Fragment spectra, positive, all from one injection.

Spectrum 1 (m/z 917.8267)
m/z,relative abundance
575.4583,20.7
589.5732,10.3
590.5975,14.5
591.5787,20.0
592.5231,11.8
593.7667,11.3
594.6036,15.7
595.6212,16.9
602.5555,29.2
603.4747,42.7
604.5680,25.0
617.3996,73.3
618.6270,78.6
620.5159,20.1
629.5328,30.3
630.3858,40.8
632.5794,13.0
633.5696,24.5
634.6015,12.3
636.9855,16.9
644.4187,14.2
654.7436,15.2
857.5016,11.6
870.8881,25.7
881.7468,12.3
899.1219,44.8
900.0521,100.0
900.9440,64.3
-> Tentative composition C57H109N2O6+. This scan alone may not settle the call. tR 28.0 min.

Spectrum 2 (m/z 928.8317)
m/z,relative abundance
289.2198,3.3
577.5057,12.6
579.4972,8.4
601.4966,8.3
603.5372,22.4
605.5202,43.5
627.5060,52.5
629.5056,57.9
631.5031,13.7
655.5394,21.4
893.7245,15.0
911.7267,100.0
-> Ion formula C59H110NO6+; adduct and structure open. This scan alone may not settle the call. Some main peaks are unassigned, so the spectrum may be mixed. tR 28.1 min.

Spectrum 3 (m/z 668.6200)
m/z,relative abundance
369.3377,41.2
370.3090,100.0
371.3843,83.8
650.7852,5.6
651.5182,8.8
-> Tentative composition C41H82NO5+. tR 28.2 min.
Annotated peaks: 369.3377 C23H45O3+

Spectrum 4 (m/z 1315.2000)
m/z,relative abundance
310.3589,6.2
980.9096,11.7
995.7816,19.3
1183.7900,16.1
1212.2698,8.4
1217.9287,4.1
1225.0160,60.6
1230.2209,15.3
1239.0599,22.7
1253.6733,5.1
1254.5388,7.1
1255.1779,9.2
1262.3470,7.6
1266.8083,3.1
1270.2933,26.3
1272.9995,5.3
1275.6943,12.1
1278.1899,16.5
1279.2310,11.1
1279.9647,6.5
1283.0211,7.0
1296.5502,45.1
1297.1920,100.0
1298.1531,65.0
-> Ion formula C90H156NO4+; adduct and structure open. Another ion of the same compound would help confirm this. tR 28.2 min.

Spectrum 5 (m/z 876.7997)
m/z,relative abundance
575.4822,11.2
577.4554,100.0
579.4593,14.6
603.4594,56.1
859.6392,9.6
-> Tentative composition C55H106NO6+. This scan alone may not settle the call. Some main peaks are unassigned, so the spectrum may be mixed. tR 28.2 min.

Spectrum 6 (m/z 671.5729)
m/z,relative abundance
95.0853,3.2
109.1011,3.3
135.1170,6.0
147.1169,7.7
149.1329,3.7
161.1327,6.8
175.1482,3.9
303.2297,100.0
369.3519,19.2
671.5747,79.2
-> A weak lead: CE 18:2, C45H76O2, [M+Na]+. Estimated probability 0.58. tR 28.2 min.
Annotated peaks: 135.1170 C10H15+; 147.1169 C11H15+; 161.1327 C12H17+; 303.2297 C18H32NaO2+; 369.3519 C27H45+; 671.5747 C45H76NaO2+ (precursor)

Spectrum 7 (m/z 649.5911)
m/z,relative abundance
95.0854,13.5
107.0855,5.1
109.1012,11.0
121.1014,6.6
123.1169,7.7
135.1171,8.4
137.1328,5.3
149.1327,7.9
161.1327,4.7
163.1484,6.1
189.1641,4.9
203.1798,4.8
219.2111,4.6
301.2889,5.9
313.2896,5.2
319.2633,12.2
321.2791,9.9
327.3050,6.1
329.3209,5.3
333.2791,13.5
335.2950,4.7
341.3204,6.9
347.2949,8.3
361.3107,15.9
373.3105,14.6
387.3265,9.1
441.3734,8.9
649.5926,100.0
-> Tentative composition C45H77O2+. Estimated probability 0.77. tR 28.2 min.
Annotated peaks: 95.0854 C7H11+; 107.0855 C8H11+; 109.1012 C8H13+; 121.1014 C9H13+; 123.1169 C9H15+; 135.1171 C10H15+; 137.1328 C10H17+; 149.1327 C11H17+; 161.1327 C12H17+; 163.1484 C12H19+; 189.1641 C14H21+; 203.1798 C15H23+; 219.2111 C16H27+; 301.2889 C22H37+; 313.2896 C23H37+; 319.2633 C21H35O2+; 321.2791 C21H37O2+; 327.3050 C24H39+; 329.3209 C24H41+; 333.2791 C22H37O2+; 335.2950 C22H39O2+; 341.3204 C25H41+; 347.2949 C23H39O2+; 361.3107 C24H41O2+; 373.3105 C25H41O2+; 387.3265 C26H43O2+; 441.3734 C30H49O2+; 649.5926 C45H77O2+ (precursor)

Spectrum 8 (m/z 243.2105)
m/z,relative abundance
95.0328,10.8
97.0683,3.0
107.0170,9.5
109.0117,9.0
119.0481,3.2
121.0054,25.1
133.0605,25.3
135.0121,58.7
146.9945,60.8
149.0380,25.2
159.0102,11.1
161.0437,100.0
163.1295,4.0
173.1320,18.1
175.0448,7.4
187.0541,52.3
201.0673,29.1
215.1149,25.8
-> Ion formula C18H27+; adduct and structure open. This scan alone may not settle the call. Some main peaks are unassigned, so the spectrum may be mixed. tR 28.3 min.

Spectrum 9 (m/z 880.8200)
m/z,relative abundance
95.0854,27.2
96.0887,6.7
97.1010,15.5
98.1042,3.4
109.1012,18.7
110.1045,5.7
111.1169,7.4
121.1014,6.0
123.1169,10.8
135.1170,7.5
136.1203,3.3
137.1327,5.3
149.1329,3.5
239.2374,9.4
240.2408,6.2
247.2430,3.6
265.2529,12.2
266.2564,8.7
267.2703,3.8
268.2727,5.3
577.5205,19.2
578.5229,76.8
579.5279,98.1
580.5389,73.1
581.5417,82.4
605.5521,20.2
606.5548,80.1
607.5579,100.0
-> Tentative composition C55H108NO6+. The selected precursor is its M+2 isotope peak. tR 28.4 min.

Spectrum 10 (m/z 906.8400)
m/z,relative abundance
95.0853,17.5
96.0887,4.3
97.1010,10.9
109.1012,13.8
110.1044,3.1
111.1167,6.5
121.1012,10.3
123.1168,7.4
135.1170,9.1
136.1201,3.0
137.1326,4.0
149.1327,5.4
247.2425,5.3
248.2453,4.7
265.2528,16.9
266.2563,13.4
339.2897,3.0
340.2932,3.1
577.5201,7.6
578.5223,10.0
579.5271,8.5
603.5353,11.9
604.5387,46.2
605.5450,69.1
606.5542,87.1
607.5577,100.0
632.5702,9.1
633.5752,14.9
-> Tentative composition C57H110NO6+. The selected precursor is its M+2 isotope peak. tR 28.4 min.

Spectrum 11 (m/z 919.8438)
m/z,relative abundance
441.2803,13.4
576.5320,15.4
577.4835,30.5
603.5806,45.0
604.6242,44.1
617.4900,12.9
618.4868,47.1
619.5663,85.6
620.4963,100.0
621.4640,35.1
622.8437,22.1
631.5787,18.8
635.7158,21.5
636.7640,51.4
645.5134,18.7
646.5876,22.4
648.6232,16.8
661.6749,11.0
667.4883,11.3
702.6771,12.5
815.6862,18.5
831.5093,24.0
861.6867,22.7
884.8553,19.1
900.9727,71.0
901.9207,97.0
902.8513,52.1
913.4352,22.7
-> Tentative composition C57H111N2O6+. Another ion of the same compound would help confirm this. tR 28.4 min.

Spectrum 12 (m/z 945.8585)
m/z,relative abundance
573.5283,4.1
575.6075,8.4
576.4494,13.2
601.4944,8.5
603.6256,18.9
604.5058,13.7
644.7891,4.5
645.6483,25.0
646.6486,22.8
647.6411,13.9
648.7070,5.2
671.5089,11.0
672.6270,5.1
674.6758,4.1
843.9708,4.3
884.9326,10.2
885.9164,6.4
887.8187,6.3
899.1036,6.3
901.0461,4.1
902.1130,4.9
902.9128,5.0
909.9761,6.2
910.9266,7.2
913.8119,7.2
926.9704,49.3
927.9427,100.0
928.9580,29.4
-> Ion formula C59H113N2O6+; adduct and structure open. Another ion of the same compound would help confirm this. Some main peaks are unassigned, so the spectrum may be mixed. tR 28.4 min.

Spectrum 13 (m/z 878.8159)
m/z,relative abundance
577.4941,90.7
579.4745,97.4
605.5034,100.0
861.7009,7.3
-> Tentative composition C55H108NO6+. Some main peaks are unassigned, so the spectrum may be mixed. tR 28.5 min.

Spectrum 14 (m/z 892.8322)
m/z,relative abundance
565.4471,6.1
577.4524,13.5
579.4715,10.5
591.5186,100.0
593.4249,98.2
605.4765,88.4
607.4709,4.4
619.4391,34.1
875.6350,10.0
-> Ion formula C56H110NO6+; adduct and structure open. This scan alone may not settle the call. Some main peaks are unassigned, so the spectrum may be mixed. tR 28.6 min.

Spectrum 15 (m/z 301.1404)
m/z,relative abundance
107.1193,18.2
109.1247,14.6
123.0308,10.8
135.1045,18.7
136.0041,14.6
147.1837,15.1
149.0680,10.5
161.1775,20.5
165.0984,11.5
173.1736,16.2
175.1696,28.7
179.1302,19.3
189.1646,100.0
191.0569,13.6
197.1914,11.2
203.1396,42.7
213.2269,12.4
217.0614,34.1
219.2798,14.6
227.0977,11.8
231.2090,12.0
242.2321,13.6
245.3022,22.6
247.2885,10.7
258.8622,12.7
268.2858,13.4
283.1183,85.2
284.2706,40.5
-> Tentative composition C16H22NaO4+. This scan alone may not settle the call. Some main peaks are unassigned, so the spectrum may be mixed. tR 28.6 min.

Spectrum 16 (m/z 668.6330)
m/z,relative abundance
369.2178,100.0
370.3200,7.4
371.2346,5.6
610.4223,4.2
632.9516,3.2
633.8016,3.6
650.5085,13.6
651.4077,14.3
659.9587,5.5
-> Tentative composition C45H82NO2+. This scan alone may not settle the call. Some main peaks are unassigned, so the spectrum may be mixed. tR 28.7 min.

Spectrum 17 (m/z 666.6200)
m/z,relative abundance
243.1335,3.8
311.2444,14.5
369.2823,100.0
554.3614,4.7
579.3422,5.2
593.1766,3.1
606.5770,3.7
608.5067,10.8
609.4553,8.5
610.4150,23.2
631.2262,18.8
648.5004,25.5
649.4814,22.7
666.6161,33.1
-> Tentative composition C45H80NO2+. This scan alone may not settle the call. tR 28.7 min.

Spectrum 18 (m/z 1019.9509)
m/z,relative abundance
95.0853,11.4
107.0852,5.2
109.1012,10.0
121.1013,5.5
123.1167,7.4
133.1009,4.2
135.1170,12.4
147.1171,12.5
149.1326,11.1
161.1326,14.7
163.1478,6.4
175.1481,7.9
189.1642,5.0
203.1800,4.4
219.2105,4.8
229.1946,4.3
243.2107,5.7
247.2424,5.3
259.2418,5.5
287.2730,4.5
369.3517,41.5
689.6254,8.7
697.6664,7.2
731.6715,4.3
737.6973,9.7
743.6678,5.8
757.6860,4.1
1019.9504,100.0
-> Likely formula C72H122O2 ([M+H]+, ion C72H123O2+). This scan alone may not settle the call. Estimated probability 0.71. tR 28.7 min.
Possible structures for C72H122O2 [M+H]+ (probability): CC(C)CCCC(C)C1CCC2C3CC=C4CC(CCCCCCCCC=CCCCCCCCC(=O)OC5CCC6(C)C(=CCC7C6CCC6(C)C(C(C)CCCC(C)C)CCC76)C5)CCC4(C)C3CCC12C: 25%; other: 75%
Annotated peaks: 95.0853 C7H11+; 107.0852 C8H11+; 109.1012 C8H13+; 121.1013 C9H13+; 123.1167 C9H15+; 133.1009 C10H13+; 135.1170 C10H15+; 147.1171 C11H15+; 149.1326 C11H17+; 161.1326 C12H17+; 163.1478 C12H19+; 175.1481 C13H19+; 189.1642 C14H21+; 203.1800 C15H23+; 219.2105 C16H27+; 229.1946 C17H25+; 243.2107 C18H27+; 247.2424 C18H31+; 259.2418 C19H31+; 287.2730 C21H35+; 369.3517 C27H45+; 689.6254 C48H81O2+; 697.6664 C51H85+; 731.6715 C51H87O2+; 737.6973 C54H89+; 743.6678 C52H87O2+; 757.6860 C53H89O2+; 1019.9504 C72H123O2+ (precursor)

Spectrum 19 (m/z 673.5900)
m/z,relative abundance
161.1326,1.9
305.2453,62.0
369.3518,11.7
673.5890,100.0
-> Likely formula C45H78O2 ([M+Na]+, ion C45H78NaO2+). Likely class: Steroids and steroid derivatives. Estimated probability 0.81. tR 28.7 min.
Annotated peaks: 305.2453 C18H34NaO2+; 369.3518 C27H45+; 673.5890 C45H78NaO2+ (precursor)

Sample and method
Species: Homo sapiens
Instrument: LTQ Velos ETD
Method: LC-MS/MS lipidomics, positive mode
Material: blood plasma
Clinical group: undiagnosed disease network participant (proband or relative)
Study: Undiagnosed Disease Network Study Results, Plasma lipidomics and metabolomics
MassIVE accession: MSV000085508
